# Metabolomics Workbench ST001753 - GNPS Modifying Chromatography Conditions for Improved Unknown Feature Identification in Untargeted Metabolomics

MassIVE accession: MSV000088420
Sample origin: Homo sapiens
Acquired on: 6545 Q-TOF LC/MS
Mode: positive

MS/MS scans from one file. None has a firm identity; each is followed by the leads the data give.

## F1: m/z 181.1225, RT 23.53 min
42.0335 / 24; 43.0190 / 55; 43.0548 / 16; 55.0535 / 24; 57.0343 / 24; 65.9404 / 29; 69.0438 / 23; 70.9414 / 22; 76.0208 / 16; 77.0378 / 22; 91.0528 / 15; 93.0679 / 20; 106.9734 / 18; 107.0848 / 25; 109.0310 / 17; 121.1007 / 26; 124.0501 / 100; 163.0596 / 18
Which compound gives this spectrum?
Neutral losses: C2H4O2 to 121.1007. Low-mass fragments fit 121.1007 C9H13+, 107.0848 C8H11+, 77.0378 C6H5+, 55.0535 C4H7+, 43.0548 C3H7+.

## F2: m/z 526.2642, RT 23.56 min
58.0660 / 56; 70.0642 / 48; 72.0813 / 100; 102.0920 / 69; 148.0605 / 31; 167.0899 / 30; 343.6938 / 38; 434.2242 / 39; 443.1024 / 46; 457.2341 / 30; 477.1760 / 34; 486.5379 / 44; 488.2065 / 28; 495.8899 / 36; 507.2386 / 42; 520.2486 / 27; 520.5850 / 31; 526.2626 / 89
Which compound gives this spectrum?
Low-mass fragments fit 102.0920 C5H12NO+, 72.0813 C4H10N+, 70.0642 C4H8N+. Commonly read as 70.0642 (proline immonium), though other structures fit.

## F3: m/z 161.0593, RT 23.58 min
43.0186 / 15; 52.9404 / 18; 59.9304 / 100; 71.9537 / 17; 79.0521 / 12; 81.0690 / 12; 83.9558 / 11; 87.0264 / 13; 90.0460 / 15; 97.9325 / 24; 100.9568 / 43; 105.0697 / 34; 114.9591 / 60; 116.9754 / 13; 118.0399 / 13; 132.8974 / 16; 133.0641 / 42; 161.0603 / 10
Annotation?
Best ion formula, uncertain: C10H9O2+. Some main peaks are unassigned, so the spectrum may be mixed.

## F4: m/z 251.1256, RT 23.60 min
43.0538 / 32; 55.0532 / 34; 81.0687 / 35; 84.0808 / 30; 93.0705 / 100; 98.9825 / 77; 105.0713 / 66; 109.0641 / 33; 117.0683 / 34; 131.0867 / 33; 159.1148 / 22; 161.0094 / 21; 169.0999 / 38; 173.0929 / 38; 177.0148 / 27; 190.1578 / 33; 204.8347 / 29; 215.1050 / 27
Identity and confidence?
Neutral losses: 2 H2O to 215.1050. Low-mass fragments fit 93.0705 C7H9+, 84.0808 C5H10N+, 43.0538 C3H7+. Commonly read as 84.0808 (lysine or pipecolate immonium), though other structures fit.

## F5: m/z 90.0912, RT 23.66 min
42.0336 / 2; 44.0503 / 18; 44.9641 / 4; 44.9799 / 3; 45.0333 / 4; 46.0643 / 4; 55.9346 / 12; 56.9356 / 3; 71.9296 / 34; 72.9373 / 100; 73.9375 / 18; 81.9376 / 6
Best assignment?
The ion is C4H12NO+. Some main peaks are unassigned, so the spectrum may be mixed.

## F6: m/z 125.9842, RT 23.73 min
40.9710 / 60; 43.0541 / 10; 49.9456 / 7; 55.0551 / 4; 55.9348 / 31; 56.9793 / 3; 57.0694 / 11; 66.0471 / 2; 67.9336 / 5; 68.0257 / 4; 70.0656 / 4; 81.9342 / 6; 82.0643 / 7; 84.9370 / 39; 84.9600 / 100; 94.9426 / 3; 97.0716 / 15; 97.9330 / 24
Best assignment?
Reads as inorganic or metal-containing ion.

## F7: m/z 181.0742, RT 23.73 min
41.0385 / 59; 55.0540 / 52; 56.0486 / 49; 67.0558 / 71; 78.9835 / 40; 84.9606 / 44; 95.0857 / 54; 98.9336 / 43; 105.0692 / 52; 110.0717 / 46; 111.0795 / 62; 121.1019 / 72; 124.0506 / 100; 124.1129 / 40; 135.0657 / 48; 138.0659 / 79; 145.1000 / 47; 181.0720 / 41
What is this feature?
Low-mass fragments fit 105.0692 C8H9+, 56.0486 C3H6N+, 55.0540 C4H7+, 41.0385 C3H5+.

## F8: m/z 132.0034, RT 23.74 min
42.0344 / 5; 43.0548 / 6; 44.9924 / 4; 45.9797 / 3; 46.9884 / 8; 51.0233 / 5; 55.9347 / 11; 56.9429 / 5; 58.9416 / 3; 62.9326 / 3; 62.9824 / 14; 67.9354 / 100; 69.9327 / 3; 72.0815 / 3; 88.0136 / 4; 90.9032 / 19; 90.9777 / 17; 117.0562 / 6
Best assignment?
Reads as inorganic or metal-containing ion.
